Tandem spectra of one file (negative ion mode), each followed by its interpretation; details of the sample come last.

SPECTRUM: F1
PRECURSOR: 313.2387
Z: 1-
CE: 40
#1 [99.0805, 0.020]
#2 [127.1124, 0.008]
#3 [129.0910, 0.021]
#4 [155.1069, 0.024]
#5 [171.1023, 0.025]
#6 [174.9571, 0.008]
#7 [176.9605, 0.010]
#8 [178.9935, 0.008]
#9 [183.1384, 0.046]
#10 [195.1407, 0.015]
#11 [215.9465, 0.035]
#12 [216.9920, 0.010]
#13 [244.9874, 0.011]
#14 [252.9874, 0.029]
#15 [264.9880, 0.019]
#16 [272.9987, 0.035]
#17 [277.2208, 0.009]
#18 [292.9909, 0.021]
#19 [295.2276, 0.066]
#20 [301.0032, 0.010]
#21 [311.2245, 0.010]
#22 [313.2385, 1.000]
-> No confident match or formula. Retention 411 s.

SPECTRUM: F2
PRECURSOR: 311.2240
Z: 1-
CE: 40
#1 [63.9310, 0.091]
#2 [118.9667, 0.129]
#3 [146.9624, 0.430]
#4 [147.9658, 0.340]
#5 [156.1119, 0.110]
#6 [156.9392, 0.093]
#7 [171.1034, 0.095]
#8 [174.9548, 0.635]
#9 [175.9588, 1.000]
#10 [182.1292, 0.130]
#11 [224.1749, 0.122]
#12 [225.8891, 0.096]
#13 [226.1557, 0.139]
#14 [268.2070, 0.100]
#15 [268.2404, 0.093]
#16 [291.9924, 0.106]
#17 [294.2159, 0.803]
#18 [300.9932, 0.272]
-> Tentative composition C18H31O4-. A better scan would help confirm this. Much of the strong signal is not assigned to this ion. The spectrum may be mixed. Retention 411 s.

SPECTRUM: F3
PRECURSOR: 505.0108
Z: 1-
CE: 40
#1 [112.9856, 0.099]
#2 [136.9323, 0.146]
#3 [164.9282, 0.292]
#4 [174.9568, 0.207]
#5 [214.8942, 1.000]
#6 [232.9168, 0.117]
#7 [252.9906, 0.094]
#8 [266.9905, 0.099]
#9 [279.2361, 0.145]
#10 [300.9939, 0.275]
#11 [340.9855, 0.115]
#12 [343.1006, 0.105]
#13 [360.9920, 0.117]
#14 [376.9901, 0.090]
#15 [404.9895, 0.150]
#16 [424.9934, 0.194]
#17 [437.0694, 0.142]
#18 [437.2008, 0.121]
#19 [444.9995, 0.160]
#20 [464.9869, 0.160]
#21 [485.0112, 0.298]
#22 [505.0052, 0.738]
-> Likely inorganic or metal-containing ion. A better scan would help confirm this. Estimated probability 0.78. The spectrum may be mixed. Retention 411 s.

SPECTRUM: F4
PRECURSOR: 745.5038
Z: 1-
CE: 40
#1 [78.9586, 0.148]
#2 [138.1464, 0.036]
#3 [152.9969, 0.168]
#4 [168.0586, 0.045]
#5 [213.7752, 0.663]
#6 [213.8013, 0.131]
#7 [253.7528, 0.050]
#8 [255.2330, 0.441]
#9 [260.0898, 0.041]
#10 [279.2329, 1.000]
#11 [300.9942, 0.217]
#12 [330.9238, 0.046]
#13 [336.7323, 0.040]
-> Composition C40H74O10P-; not identified further. Retention 412 s.

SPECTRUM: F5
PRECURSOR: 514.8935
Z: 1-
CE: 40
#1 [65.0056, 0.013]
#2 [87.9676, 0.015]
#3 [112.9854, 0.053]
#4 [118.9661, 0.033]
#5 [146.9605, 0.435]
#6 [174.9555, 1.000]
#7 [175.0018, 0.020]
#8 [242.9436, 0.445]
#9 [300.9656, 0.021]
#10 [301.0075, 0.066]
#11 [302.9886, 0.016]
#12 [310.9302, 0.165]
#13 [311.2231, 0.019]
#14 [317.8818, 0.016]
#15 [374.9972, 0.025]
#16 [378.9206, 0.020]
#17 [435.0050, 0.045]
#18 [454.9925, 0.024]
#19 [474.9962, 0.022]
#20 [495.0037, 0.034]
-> Likely inorganic or metal-containing ion. A better scan would help confirm this. Estimated probability 0.78. The spectrum may be mixed. Retention 412 s.

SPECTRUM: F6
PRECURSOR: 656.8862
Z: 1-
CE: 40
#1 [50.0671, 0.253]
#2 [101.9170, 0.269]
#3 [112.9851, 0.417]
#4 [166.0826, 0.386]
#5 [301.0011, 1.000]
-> Likely inorganic or metal-containing ion. A better scan would help confirm this. Estimated probability 0.78. Retention 412 s.

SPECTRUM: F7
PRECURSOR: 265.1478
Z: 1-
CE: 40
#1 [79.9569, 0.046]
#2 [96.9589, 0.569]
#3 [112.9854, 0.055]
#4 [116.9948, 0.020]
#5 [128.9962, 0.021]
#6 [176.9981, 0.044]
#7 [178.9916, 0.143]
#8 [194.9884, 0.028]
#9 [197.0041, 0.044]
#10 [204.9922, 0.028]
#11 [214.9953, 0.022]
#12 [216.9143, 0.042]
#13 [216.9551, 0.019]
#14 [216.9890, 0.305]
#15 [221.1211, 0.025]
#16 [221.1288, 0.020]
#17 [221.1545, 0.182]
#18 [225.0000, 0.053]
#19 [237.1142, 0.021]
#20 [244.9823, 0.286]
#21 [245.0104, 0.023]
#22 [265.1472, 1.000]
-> Likely Dodecyl sulfate, CCCCCCCCCCCCOS(=O)(=O)O or a close isomer (C12H26O4S, [M-H]-). The spectrum may be mixed. Retention 412 s.

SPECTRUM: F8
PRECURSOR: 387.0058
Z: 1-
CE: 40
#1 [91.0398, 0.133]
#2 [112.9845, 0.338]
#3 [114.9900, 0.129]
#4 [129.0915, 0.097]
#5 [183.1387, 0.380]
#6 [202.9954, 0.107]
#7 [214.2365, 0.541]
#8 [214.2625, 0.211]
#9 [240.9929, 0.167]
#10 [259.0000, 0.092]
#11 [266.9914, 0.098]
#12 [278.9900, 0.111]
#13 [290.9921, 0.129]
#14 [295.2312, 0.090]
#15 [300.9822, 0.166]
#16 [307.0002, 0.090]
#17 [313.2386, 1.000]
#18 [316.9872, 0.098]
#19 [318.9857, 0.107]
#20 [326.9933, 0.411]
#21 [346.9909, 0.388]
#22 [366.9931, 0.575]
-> No confident match or formula. The spectrum may be mixed. Retention 413 s.

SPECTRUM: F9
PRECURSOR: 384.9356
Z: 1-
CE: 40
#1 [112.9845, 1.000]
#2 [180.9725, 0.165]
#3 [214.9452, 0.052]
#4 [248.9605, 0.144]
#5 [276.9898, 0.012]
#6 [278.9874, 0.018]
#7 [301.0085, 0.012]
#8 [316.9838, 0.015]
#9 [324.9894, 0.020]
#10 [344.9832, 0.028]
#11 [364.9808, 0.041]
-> Probably not a sample metabolite as such: salt cluster ion, C6O6F9Na2-. Estimated probability 0.96. Retention 413 s.

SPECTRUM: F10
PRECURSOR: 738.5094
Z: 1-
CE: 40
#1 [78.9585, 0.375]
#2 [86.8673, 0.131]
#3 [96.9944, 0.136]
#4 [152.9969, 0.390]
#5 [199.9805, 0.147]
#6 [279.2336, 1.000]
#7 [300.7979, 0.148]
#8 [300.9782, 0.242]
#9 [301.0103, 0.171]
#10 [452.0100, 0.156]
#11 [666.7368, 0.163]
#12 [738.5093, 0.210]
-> Tentative composition C41H73NO8P-. A better scan would help confirm this. Retention 413 s.

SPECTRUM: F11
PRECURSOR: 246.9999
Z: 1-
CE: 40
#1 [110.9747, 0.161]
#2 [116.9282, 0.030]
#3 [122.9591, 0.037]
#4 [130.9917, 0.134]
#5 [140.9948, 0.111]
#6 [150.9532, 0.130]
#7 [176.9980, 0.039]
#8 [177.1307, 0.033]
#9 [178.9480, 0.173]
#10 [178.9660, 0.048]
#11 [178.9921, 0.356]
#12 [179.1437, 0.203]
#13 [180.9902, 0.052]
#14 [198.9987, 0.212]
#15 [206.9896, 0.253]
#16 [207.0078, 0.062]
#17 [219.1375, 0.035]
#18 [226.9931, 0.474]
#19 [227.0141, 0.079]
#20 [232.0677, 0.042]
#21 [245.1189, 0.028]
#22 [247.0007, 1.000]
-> Neutral losses: HF to 226.9931. Retention 413 s.

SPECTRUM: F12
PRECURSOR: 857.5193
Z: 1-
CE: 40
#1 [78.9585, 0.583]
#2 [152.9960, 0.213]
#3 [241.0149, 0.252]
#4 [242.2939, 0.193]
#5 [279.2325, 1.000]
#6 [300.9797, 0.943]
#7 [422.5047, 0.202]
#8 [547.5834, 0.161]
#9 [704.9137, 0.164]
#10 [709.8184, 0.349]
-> Tentative composition C45H78O13P-. Retention 414 s.

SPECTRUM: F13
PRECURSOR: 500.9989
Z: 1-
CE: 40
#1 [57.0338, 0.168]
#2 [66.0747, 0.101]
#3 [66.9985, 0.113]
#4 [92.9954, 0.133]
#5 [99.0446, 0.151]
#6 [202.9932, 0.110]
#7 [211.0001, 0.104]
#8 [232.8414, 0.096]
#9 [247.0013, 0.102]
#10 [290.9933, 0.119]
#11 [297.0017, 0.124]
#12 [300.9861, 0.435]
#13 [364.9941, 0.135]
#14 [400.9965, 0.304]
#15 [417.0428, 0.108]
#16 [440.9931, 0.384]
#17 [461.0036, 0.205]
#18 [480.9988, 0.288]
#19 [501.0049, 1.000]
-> No confident match or formula. The spectrum may be mixed. Retention 414 s.

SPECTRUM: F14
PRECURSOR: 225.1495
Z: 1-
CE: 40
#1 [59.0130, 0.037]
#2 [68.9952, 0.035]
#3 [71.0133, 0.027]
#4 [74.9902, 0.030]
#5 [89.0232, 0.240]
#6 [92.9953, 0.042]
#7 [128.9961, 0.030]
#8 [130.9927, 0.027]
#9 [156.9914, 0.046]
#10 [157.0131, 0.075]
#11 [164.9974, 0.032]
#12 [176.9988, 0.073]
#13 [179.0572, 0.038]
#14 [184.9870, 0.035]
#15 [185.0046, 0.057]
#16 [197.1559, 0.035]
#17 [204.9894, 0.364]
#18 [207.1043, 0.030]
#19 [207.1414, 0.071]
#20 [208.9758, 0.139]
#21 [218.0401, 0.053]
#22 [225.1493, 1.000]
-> Tentative composition C13H21O3-. This ion alone may not settle the call. The spectrum may be mixed. Retention 415 s.

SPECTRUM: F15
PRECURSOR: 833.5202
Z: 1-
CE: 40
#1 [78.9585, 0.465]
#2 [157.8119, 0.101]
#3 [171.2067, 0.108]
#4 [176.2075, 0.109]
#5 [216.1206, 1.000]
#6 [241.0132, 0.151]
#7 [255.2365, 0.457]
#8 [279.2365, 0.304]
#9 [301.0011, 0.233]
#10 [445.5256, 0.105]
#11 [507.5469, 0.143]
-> Tentative composition C43H78O13P-. Much of the strong signal is not assigned to this ion. Retention 415 s.

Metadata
Organism or sample type: Triticum aestivum
Acquired on: Thermo Q Exactive HF-X Orbitrap
Preparation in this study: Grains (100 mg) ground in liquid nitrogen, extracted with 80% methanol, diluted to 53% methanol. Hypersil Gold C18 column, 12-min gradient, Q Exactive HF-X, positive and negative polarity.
Material: grain
Extract: 80% methanol
Method: negative polarity, C18
Strain: Zhoumai 22
This injection: chromatography: Reversed phase; Thermo Hypersil GOLD C18 (100 x 2.1mm, 1.9um)
Data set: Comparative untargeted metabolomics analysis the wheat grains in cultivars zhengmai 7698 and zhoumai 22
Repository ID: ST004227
